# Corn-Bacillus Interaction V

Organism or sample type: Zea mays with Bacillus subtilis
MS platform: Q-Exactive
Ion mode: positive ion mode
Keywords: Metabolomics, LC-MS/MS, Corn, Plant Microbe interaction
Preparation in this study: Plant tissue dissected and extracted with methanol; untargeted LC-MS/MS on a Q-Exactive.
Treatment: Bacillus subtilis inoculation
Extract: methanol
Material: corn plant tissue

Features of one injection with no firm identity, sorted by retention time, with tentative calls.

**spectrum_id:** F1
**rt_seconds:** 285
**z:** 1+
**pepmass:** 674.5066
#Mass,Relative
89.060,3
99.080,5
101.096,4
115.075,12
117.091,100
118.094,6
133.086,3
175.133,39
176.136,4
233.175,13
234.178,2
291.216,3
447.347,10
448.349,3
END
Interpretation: [M+NH4]+ of C33H68O12, probably PPG (11), CC(O)COC(C)COC(C)COC(C)COC(C)COC(C)COC(C)COC(C)COC(C)COC(C)COC(C)CO.
Ranked candidates for C33H68O12 [M+NH4]+: 71% PPG (11), CC(O)COC(C)COC(C)COC(C)COC(C)COC(C)COC(C)COC(C)COC(C)COC(C)COC(C)CO; 29% something else
Annotated peaks: 99.080 = C6H11O+; 115.075 = C6H11O2+; 117.091 = C6H13O2+; 175.133 = C9H19O3+; 233.175 = C12H25O4+

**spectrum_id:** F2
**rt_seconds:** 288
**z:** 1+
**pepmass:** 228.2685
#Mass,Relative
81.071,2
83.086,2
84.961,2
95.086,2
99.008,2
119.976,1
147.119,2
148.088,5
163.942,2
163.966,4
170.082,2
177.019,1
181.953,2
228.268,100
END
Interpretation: Best ion formula, uncertain: C15H34N+. A better scan would help confirm this.

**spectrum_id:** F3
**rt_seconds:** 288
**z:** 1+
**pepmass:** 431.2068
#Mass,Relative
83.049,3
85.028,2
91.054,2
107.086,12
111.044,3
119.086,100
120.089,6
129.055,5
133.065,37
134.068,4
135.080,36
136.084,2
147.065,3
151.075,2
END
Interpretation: Best ion formula, uncertain: C24H31O7+.
Annotated peaks: 107.086 = C8H11+; 119.086 = C9H11+; 129.055 = C6H9O3+; 133.065 = C9H9O+; 135.080 = C9H11O+

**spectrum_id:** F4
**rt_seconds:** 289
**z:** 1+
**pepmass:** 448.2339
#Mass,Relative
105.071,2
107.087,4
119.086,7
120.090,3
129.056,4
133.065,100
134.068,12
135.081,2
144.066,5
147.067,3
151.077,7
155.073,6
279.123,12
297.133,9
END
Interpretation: C24H34NO7+; most likely C24H30O7 as [M+NH4]+. No structure assigned.
Annotated peaks: 119.086 = C9H11+; 133.065 = C9H9O+; 279.123 = C15H19O5+ (loss of C9H15NO2); 297.133 = C15H21O6+ (loss of C9H13NO)

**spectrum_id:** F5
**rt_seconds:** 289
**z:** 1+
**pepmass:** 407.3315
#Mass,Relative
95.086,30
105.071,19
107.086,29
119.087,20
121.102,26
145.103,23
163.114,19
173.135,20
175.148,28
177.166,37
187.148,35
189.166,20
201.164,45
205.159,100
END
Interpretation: Best ion formula, uncertain: C29H43O+. This ion alone may not settle the call.
Annotated peaks: 95.086 = C7H11+; 107.086 = C8H11+; 175.148 = C13H19+; 187.148 = C14H19+; 201.164 = C15H21+; 205.159 = C14H21O+

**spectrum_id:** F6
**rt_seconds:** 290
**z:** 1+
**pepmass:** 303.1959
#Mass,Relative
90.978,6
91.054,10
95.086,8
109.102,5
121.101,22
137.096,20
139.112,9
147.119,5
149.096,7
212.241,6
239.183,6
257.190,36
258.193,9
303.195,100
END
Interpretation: Best ion formula, uncertain: C19H27O3+. A better scan would help confirm this.
Annotated peaks: 91.054 = C7H7+; 95.086 = C7H11+; 121.101 = C9H13+ (loss of C10H14O3); 137.096 = C9H13O+ (loss of C10H14O2); 139.112 = C9H15O+ (loss of C10H12O2); 149.096 = C10H13O+ (loss of C9H14O2); 257.190 = C18H25O+ (loss of CH2O2); 303.195 = C19H27O3+ precursor

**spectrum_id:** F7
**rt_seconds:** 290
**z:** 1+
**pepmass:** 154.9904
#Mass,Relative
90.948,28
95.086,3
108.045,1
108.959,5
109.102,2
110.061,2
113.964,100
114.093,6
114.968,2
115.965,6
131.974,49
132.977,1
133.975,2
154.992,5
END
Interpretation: Likely inorganic or metal-containing ion.

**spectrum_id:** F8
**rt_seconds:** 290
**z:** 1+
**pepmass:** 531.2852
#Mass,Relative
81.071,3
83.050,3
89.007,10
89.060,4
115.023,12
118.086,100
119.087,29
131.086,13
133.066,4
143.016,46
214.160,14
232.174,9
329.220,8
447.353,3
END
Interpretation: Low-mass fragments fit 131.086 C10H11+, 118.086 C5H12NO2+. No formula scored well. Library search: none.
